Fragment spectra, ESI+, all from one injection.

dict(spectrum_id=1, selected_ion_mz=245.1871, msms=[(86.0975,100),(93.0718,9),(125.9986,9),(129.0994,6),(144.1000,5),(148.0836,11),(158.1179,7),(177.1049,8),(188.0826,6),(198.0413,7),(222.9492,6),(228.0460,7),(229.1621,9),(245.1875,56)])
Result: Likely formula C12H24N2O3 ([M+H]+, ion C12H25N2O3+). A better scan would help confirm this. Retention time: 2.4 min.
Ranked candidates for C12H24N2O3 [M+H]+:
Leucylleucine, CC(C)CC(N)C(=O)NC(CC(C)C)C(=O)O: 24%
H-Leu-Ile-OH, CCC(C)C(NC(=O)C(N)CC(C)C)C(=O)O: 7%
H-Ile-Leu-OH, CCC(C)C(N)C(=O)NC(CC(C)C)C(=O)O: 5%
not listed: 64%

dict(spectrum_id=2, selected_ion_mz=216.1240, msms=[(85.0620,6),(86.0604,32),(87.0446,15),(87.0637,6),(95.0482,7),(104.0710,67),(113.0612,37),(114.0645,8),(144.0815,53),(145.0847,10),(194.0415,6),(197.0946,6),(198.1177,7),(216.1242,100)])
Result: Ion formula probably C10H18NO4+. A better scan would help confirm this. Retention time: 2.2 min.
Ranked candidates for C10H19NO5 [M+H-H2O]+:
Hopantenic acid, CC(C)(CO)C(O)C(=O)NCCCC(=O)O: 28%
not listed: 72%

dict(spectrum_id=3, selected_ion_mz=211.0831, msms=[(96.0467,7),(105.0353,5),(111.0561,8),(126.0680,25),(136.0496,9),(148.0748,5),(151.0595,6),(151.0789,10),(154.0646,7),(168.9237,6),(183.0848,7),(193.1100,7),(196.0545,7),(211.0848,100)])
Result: Likely formula C8H10N4O3 ([M+H]+, ion C8H11N4O3+). Retention time: 2.2 min.

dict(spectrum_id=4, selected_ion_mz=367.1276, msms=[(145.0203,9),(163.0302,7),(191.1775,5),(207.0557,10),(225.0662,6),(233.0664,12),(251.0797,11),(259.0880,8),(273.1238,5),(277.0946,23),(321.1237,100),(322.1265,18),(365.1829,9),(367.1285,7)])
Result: Losses from the precursor: CH2O2 to 321.1237. Likely formula C20H18N2O5 ([M+H]+, ion C20H19N2O5+). A better scan would help confirm this. Retention time: 2.3 min.

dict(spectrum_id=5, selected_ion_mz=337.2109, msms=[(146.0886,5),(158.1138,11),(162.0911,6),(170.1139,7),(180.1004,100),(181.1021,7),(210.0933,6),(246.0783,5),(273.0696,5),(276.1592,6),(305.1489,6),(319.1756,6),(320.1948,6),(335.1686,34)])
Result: Ion formula probably C16H30N2NaO4+. A better scan would help confirm this. Retention time: 2.4 min.

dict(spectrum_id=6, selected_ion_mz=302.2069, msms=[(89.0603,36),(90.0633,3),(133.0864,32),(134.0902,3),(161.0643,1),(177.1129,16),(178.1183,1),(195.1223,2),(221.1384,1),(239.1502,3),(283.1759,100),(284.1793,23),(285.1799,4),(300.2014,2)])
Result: Probably not a sample metabolite as such: magnesium adduct ion, MgC16H31O2Na+. Retention time: 2.3 min.

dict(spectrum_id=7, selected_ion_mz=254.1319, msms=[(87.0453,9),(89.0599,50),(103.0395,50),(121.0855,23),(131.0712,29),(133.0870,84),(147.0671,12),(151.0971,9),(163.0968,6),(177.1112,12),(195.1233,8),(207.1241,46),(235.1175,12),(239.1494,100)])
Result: No confident formula. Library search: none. Retention time: 2.1 min.

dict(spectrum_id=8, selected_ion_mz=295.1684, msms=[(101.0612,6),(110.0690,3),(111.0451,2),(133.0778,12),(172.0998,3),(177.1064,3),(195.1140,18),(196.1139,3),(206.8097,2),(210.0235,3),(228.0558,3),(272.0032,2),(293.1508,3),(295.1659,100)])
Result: Low-mass fragments fit 111.0451 C6H7O2+. No confident formula. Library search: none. Retention time: 2.4 min.

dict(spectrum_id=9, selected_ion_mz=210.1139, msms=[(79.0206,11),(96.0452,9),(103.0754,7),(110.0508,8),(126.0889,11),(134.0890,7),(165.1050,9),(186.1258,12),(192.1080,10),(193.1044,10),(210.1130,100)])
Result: Composition C11H16NO3+; not identified further. A better scan would help confirm this. Retention time: 2.2 min.

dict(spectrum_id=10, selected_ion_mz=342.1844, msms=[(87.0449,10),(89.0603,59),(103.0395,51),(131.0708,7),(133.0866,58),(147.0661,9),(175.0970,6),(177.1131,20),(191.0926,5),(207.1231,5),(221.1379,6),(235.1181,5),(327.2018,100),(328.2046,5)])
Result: Probably not a sample metabolite as such: magnesium adduct ion, MgC18H28N3S+. Retention time: 2.5 min.

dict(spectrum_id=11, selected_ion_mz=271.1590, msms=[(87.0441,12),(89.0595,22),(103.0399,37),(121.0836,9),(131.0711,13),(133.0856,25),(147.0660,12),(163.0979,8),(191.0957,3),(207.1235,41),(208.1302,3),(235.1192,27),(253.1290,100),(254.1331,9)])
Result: No confident formula. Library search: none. Retention time: 2.1 min.

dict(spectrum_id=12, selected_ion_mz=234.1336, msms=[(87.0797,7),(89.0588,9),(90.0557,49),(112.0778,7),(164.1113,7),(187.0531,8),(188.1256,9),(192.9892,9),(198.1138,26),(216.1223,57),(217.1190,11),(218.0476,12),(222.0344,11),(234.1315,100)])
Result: Losses from the precursor: 2 H2O to 198.1138. Low-mass fragments fit 90.0557 C3H8NO2+. No confident formula. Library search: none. Retention time: 2.1 min.

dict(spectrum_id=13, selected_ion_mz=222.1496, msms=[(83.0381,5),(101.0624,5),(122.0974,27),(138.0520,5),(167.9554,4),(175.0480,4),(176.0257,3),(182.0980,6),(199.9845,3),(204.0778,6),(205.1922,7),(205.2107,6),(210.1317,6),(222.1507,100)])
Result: Ion formula probably C13H20NO2+. A better scan would help confirm this. Retention time: 2.2 min.

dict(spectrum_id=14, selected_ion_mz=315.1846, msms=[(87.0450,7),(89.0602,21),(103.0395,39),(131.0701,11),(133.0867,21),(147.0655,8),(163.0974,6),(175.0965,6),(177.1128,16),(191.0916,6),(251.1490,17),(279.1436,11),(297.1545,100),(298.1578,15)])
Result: Probably not a sample metabolite as such: magnesium adduct ion, MgC15H31O3S+. Retention time: 2.3 min.

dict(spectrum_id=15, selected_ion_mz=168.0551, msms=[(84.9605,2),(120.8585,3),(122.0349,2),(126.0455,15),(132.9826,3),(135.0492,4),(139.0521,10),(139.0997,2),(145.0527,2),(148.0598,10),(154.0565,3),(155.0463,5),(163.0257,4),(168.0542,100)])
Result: Losses from the precursor: C2H2O to 126.0455. No confident formula. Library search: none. Retention time: 2.3 min.

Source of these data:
Organism or sample type: Homo sapiens
MS platform: maXis
Study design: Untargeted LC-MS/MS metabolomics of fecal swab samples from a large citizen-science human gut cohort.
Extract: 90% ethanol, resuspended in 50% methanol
Material: feces
Clinical group: healthy
Dataset: AmericanGut3K dataset
